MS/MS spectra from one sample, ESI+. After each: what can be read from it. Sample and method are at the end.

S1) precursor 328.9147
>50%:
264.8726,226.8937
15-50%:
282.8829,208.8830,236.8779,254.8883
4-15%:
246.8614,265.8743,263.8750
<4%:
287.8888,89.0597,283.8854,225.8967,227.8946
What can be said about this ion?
Reads as inorganic or metal-containing ion. Confidence 0.80. Retention time: 8.3 min.

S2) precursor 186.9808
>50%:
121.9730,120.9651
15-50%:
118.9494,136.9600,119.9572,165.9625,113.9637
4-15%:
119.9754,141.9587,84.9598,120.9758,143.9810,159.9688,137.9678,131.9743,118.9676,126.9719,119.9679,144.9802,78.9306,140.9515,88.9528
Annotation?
Reads as inorganic or metal-containing ion. Confidence 0.80. Retention time: 8.3 min.

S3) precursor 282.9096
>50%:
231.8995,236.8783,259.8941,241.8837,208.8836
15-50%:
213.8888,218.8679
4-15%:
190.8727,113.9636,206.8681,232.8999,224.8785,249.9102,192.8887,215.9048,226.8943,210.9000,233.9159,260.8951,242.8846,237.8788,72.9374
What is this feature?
Reads as inorganic or metal-containing ion. Confidence 0.80. Retention time: 8.3 min.

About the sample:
Acquired on: Q Exactive
Method: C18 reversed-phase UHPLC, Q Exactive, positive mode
Run type: blank
Project: EMP 500 Metabolomics
Keywords: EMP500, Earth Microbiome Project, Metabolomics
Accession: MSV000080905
